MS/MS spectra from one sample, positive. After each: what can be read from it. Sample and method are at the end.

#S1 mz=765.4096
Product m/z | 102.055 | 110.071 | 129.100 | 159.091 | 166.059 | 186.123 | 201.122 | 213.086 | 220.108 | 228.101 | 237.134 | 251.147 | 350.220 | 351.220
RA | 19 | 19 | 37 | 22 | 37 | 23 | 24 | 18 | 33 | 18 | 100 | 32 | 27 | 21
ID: Best ion formula, uncertain: C35H57N8O11+. This ion alone may not settle the call. Confidence 0.76. Retention time: 4.7 min.
Annotated peaks: 228.101 = C14H14NO2+ | 220.108 = C11H14N3O2+ | 201.122 = C9H17N2O3+ | 186.123 = C8H16N3O2+ | 159.091 = C10H11N2+ | 110.071 = C5H8N3+ | 102.055 = C4H8NO2+

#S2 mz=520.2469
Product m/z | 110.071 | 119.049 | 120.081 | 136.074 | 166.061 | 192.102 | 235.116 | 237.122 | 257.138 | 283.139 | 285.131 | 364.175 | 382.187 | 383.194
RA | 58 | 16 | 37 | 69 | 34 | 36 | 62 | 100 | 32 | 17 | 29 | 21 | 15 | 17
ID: No formula scored well. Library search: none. Retention time: 5.1 min.

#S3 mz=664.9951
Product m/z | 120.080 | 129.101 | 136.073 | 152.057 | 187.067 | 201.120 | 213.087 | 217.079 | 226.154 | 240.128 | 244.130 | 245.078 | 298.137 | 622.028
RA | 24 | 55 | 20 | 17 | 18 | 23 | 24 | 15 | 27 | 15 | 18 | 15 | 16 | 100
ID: No formula scored well. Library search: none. Retention time: 4.2 min.

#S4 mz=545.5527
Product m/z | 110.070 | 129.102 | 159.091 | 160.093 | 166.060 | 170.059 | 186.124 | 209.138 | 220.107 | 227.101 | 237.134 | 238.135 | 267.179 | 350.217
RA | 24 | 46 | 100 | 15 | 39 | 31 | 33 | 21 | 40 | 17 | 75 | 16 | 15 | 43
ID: No formula scored well. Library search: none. Retention time: 4.8 min.

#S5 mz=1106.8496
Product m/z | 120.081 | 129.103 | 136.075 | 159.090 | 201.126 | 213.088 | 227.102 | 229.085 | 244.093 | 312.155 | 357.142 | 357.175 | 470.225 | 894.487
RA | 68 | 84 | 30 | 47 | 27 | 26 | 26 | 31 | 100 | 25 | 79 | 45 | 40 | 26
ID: No formula scored well. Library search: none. Retention time: 7.0 min.

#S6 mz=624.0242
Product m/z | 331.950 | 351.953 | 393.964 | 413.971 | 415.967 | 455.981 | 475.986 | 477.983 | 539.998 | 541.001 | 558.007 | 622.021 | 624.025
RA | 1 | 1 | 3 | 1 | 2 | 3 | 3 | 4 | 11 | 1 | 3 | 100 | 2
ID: Likely inorganic or metal-containing ion. A better scan would help confirm this. Confidence 0.76. Retention time: 6.8 min.

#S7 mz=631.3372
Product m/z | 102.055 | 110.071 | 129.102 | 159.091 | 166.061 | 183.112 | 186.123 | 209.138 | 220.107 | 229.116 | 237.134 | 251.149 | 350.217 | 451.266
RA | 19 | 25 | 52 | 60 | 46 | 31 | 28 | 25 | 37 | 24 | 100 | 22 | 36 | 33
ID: Fragments with one fitting formula: 102.055 C4H8NO2+. No formula scored well. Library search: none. Retention time: 4.9 min.

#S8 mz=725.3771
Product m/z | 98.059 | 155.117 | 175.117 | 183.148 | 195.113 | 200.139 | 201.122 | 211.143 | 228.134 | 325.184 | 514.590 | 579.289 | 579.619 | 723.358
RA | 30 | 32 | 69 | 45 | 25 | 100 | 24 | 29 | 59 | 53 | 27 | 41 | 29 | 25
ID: No formula scored well. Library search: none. Retention time: 4.3 min.

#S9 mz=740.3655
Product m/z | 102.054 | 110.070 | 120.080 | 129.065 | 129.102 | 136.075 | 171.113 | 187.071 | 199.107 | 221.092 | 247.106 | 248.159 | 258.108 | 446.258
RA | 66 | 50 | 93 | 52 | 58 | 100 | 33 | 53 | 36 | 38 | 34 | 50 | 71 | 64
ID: Fragments with one fitting formula: 102.054 C4H8NO2+. No formula scored well. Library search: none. Retention time: 5.7 min.

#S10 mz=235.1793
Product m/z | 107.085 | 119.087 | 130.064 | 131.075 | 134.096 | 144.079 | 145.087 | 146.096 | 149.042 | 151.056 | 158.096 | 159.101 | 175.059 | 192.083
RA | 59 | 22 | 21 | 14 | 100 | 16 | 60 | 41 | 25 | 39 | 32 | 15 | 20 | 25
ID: Best ion formula, uncertain: C14H23N2O+. Confidence 0.89. Retention time: 4.2 min.
Annotated peaks: 158.096 = C11H12N+ (C3H11NO lost) | 146.096 = C10H12N+ (C4H11NO lost) | 134.096 = C9H12N+ | 107.085 = C8H11+

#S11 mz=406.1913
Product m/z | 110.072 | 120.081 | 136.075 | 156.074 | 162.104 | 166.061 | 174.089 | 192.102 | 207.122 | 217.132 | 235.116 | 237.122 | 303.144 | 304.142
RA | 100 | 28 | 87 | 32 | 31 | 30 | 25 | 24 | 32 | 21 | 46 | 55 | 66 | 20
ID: Best ion formula, uncertain: C20H28N3O6+. This ion alone may not settle the call. Confidence 0.57. Retention time: 4.4 min.
Annotated peaks: 304.142 = C19H18N3O+ | 237.122 = C12H17N2O3+ | 235.116 = C10H19O6+ | 217.132 = C13H17N2O+ | 207.122 = C9H19O5+ | 192.102 = C11H14NO2+ | 174.089 = C11H12NO+ | 166.061 = C7H8N3O2+ | 136.075 = C8H10NO+ | 110.072 = C5H8N3+

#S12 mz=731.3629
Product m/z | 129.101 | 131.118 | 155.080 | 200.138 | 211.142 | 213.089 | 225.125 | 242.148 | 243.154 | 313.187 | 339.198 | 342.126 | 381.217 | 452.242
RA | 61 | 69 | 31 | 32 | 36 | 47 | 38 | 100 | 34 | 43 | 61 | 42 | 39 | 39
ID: No formula scored well. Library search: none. Retention time: 3.8 min.

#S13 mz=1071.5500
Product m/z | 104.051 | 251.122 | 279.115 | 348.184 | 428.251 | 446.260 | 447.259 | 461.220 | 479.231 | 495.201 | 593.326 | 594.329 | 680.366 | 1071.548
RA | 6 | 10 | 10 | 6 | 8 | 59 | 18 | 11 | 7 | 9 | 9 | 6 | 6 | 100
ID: [M+H]+ of C51H78N10O13S; a weak lead is CSCCC(N)C(=O)NC(Cc1ccccc1)C(=O)NC(CC(C)C)C(=O)NC(CO)C(=O)NC(Cc1ccccc1)C(=O)N1CCCC1C(=O)NC(C(=O)NC(C(=O)NC(CCCCN)C(=O)O)C(C)O)C(C)O or something close to it. Confidence 0.50. Retention time: 4.7 min.

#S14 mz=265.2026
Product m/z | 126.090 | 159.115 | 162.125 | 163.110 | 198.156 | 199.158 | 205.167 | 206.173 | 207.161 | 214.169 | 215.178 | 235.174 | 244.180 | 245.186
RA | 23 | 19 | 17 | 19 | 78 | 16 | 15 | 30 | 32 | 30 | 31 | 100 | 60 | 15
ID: No formula scored well. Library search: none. Retention time: 3.8 min.

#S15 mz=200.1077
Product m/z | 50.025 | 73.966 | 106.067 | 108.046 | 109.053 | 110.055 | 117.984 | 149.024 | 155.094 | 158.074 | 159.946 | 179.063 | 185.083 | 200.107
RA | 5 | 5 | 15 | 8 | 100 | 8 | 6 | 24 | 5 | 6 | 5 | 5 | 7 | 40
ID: Best ion formula, uncertain: C13H14NO+. Confidence 0.58. Retention time: 6.7 min.
Possible structures for C13H13NO [M+H]+ (probability): p-(p-Toluidino)phenol, Cc1ccc(Nc2ccc(O)cc2)cc1, p=0.19 | 4-(3-methylanilino)phenol, Cc1cccc(Nc2ccc(O)cc2)c1, p=0.03 | none of these, p=0.78

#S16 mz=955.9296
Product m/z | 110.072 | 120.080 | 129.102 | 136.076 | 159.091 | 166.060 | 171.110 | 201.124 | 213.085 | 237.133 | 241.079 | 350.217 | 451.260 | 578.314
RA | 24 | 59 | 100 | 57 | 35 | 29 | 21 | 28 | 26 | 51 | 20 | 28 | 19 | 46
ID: No formula scored well. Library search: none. Retention time: 6.5 min.

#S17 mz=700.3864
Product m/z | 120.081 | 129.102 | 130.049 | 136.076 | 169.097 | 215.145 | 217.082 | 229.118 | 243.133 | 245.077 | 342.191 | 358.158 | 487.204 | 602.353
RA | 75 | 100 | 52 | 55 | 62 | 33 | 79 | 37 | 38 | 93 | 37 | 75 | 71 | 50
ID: Fragments with one fitting formula: 130.049 C5H8NO3+. No formula scored well. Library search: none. Retention time: 5.9 min.

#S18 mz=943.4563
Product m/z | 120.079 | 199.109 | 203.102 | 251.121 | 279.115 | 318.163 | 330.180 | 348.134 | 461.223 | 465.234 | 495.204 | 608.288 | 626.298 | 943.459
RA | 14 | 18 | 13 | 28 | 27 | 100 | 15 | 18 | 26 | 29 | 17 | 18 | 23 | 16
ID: Best ion formula, uncertain: C45H67N8O12S+. Confidence 0.62. Retention time: 5.2 min.

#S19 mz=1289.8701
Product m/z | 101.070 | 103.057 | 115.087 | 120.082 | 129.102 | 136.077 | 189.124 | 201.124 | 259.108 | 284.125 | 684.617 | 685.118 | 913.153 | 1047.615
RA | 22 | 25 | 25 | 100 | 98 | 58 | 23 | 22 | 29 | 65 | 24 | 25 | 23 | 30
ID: Fragments with one fitting formula: 115.087 C5H11N2O+, 101.070 C4H9N2O+. No formula scored well. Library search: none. Retention time: 6.6 min.

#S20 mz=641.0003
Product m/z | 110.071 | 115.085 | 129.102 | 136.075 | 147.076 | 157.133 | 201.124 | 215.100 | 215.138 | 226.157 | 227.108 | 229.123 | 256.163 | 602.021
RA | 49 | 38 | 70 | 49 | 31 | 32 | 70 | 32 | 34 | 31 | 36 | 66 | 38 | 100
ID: Fragments with one fitting formula: 115.085 C5H11N2O+. No formula scored well. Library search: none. Retention time: 4.4 min.

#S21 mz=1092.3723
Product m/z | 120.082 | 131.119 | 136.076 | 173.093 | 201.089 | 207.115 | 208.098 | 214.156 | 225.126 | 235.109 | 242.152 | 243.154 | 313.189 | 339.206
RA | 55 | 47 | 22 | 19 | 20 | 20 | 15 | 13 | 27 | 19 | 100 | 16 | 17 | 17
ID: No formula scored well. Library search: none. Retention time: 5.4 min.

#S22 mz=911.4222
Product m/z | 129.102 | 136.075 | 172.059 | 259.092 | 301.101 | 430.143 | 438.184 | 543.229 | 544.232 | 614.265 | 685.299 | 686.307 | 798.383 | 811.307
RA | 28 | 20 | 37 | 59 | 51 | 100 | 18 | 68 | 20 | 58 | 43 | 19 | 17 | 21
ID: No formula scored well. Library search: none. Retention time: 5.6 min.

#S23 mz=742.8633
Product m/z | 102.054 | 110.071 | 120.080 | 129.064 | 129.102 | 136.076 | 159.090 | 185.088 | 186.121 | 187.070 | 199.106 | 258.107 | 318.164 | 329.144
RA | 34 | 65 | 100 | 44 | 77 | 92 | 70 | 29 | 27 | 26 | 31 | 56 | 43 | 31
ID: Fragments with one fitting formula: 102.054 C4H8NO2+. No formula scored well. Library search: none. Retention time: 5.7 min.

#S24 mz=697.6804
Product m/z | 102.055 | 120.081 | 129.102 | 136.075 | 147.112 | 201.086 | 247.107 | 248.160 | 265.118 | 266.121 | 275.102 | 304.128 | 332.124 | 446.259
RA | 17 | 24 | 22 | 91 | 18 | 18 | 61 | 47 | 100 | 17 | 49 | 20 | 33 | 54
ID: Fragments with one fitting formula: 102.055 C4H8NO2+. Tentative formulas, best first: C43H89N2O4+ (score 0.29, explains 72%). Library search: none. Retention time: 5.7 min.

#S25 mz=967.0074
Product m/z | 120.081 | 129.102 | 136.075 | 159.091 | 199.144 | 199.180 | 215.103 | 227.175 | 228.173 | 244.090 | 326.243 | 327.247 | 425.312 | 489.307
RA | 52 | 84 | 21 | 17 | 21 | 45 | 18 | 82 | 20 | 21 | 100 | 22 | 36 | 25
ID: No formula scored well. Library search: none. Retention time: 6.4 min.

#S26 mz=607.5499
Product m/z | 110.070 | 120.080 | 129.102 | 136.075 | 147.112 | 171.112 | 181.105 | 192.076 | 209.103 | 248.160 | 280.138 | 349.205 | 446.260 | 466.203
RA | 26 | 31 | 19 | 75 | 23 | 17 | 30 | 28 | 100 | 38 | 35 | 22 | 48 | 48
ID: No formula scored well. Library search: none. Retention time: 5.4 min.

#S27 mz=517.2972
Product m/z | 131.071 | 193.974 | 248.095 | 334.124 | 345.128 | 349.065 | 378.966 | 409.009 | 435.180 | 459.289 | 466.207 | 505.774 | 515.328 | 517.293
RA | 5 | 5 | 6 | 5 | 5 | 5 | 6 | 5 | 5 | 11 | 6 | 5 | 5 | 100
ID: Best ion formula, uncertain: C23H47N2NaO7P+. This ion alone may not settle the call. Retention time: 6.4 min.

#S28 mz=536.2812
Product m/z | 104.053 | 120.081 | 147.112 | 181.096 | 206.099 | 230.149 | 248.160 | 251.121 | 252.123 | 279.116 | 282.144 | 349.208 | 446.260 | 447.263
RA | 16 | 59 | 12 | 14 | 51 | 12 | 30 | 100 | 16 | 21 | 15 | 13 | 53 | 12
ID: No formula scored well. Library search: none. Retention time: 4.7 min.

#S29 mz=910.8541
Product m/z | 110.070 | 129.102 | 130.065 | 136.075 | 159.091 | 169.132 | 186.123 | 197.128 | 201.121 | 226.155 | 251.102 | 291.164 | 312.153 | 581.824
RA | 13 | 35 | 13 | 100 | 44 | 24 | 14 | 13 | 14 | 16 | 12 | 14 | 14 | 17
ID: Fragments with one fitting formula: 130.065 C9H8N+. No formula scored well. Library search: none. Retention time: 5.4 min.

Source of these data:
Species: Homo sapiens
MS platform: maXis
Run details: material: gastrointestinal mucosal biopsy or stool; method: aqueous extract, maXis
Data set: Human dataset
Repository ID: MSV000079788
